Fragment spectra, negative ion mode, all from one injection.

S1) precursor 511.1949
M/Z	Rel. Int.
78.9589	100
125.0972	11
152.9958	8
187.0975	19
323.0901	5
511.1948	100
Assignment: A weak lead: PA 18:2;O4, C21H37O12P, [M-H]-. Confidence 0.93.
Fragment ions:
  m/z 511.1948 C21H36O12P- precursor
  m/z 323.0901 C12H20O8P- loss of C9H16O4
  m/z 187.0975 C9H15O4-
  m/z 152.9958 C3H6O5P-
  m/z 125.0972 C8H13O-
  m/z 78.9589 O3P-

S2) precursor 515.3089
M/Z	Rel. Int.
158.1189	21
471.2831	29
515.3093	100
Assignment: Likely formula C24H44N4O8 ([M-H]-, ion C24H43N4O8-). Likely class: Carboxylic acids and derivatives. Confidence 0.93.
Fragment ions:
  m/z 515.3093 C24H43N4O8- precursor
  m/z 471.2831 C22H39N4O7- loss of C2H4O
  m/z 158.1189 C8H16NO2-

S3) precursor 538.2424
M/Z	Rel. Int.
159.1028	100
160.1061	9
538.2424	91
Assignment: A weak lead: PE 18:2;O3, C23H42NO11P, [M-H]-. A better scan would help confirm this. Confidence 0.75.
Fragment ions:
  m/z 538.2424 C23H41NO11P- precursor
  m/z 159.1028 C8H15O3-

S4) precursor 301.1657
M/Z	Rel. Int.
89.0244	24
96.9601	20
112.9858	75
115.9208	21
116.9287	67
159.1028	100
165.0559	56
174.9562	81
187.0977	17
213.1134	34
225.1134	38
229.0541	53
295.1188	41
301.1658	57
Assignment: Best ion formula, uncertain: C15H25O6-. Some main peaks are unassigned, so the spectrum may be mixed.

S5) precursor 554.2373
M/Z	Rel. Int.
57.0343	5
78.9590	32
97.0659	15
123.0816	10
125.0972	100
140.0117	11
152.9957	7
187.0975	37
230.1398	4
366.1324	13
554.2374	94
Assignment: A weak lead: PE 18:2;O4, C23H42NO12P, [M-H]-. Confidence 0.77.
Fragment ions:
  m/z 554.2374 C23H41NO12P- precursor
  m/z 366.1324 C14H25NO8P- loss of C9H16O4
  m/z 230.1398 C11H20NO4-
  m/z 187.0975 C9H15O4-
  m/z 152.9957 C3H6O5P-
  m/z 140.0117 C2H7NO4P-
  m/z 125.0972 C8H13O-
  m/z 123.0816 C8H11O-
  m/z 97.0659 C6H9O-
  m/z 78.9590 O3P-
  m/z 57.0343 C3H5O-

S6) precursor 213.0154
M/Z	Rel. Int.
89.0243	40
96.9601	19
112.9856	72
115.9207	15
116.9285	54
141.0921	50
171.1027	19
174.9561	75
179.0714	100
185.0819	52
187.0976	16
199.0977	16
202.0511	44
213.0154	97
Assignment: Small ions: 89.0243 C3H5O3-. Commonly read as 89.0243 (lactate), though other structures fit. Formula: undetermined. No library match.

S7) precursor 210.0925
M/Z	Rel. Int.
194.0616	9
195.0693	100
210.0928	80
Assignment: Likely formula C14H13NO ([M-H]-, ion C14H12NO-). Likely class: Indoles and derivatives. Confidence 1.00.
Fragment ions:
  m/z 210.0928 C14H12NO- precursor
  m/z 195.0693 C13H9NO-•
  m/z 194.0616 C13H8NO- loss of CH4

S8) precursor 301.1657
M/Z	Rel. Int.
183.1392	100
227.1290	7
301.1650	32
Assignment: Likely formula C15H26O6 ([M-H]-, ion C15H25O6-). Confidence 0.99.
Fragment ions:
  m/z 301.1650 C15H25O6- precursor
  m/z 227.1290 C12H19O4- loss of C3H6O2
  m/z 183.1392 C11H19O2- loss of C4H6O4

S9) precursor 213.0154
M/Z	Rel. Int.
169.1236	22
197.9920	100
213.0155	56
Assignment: Best ion formula, uncertain: C7H5N2O6-. Likely class: Phenols. Confidence 0.67.
Structure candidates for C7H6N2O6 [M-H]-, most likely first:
  2-Methoxy-4,6-dinitrophenol, COc1cc([N+](=O)[O-])cc([N+](=O)[O-])c1O: 12%
  2-methoxy-3,4-dinitrophenol, COc1c(O)ccc([N+](=O)[O-])c1[N+](=O)[O-]: 4%
  3,5-dinitroguaiacol, COc1c(O)cc([N+](=O)[O-])cc1[N+](=O)[O-]: 3%
  other: 81%

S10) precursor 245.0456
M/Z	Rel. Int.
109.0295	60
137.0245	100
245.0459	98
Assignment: Likely formula C13H10O5 ([M-H]-, ion C13H9O5-). Confidence 0.95.
Fragment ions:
  m/z 245.0459 C13H9O5- precursor
  m/z 137.0245 C7H5O3- loss of C6H4O2
  m/z 109.0295 C6H5O2- loss of C7H4O3

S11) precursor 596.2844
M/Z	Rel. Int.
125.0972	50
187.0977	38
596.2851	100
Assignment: A weak lead: PC 18:2;O4, C26H48NO12P, [M-H]-. A better scan would help confirm this. Confidence 0.80.
Fragment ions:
  m/z 596.2851 C26H47NO12P- precursor
  m/z 187.0977 C9H15O4-
  m/z 125.0972 C8H13O-

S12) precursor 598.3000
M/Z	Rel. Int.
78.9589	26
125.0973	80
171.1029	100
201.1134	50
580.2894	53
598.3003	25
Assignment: Likely formula C26H50NO12P ([M-H]-, ion C26H49NO12P-). Confidence 0.76.
Structure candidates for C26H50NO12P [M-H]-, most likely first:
  C[N+](C)(C)CCOP(=O)([O-])OCC(COC(O)CCCCCCCC(=O)O)OC(=O)CCCCCCCC(=O)O (in silico): 6%
  C[N+](C)(C)CCOP(=O)([O-])OCC(O)COC(=O)CCCCCCCC1OOC(CCCCCCCC(=O)O)O1 (in silico): 4%
  C[N+](C)(C)CCOP(=O)([O-])OCC(CO)OC(=O)CCCCCCCC1OOC(CCCCCCCC(=O)O)O1 (in silico): 3%
  other: 87%
Fragment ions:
  m/z 598.3003 C26H49NO12P- precursor
  m/z 580.2894 C26H47NO11P- loss of H2O
  m/z 201.1134 C10H17O4-
  m/z 171.1029 C9H15O3-
  m/z 125.0973 C8H13O-
  m/z 78.9589 O3P-

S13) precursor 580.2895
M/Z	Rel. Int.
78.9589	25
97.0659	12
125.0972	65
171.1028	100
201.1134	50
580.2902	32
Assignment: Best ion formula, uncertain: C26H47NO11P-. Likely class: Glycerophospholipids. Confidence 0.77.
Fragment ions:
  m/z 580.2902 C26H47NO11P- precursor
  m/z 201.1134 C10H17O4-
  m/z 171.1028 C9H15O3-
  m/z 125.0972 C8H13O-
  m/z 97.0659 C6H9O-
  m/z 78.9589 O3P-

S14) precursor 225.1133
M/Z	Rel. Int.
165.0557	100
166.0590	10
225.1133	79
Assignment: Likely formula C12H18O4 ([M-H]-, ion C12H17O4-). A better scan would help confirm this. Confidence 0.93.
Structure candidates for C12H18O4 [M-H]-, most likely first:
  7-(2-hydroxy-5-oxocyclopenten-1-yl)heptanoic acid, O=C(O)CCCCCCC1=C(O)CCC1=O: 15%
  6-(2-formyl-5-oxocyclopentyl)hexanoic acid, O=CC1CCC(=O)C1CCCCCC(=O)O: 6%
  7-(4-hydroxy-5-oxocyclopenten-1-yl)heptanoic acid, O=C(O)CCCCCCC1=CCC(O)C1=O: 3%
  other: 76%
Fragment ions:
  m/z 225.1133 C12H17O4- precursor
  m/z 165.0557 C9H9O3- loss of C3H8O

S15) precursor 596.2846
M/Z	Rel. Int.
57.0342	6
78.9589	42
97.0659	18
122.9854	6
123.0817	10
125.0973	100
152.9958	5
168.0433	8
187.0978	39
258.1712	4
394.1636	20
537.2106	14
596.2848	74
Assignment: A weak lead: PC 18:2;O4, C26H48NO12P, [M-H]-. Confidence 0.86.
Fragment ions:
  m/z 596.2848 C26H47NO12P- precursor
  m/z 537.2106 C23H38O12P- loss of C3H9N
  m/z 394.1636 C16H29NO8P-
  m/z 258.1712 C13H24NO4-
  m/z 187.0978 C9H15O4-
  m/z 168.0433 C4H11NO4P-
  m/z 152.9958 C3H6O5P-
  m/z 125.0973 C8H13O-
  m/z 123.0817 C8H11O-
  m/z 122.9854 C2H4O4P-
  m/z 97.0659 C6H9O-
  m/z 78.9589 O3P-
  m/z 57.0342 C3H5O-
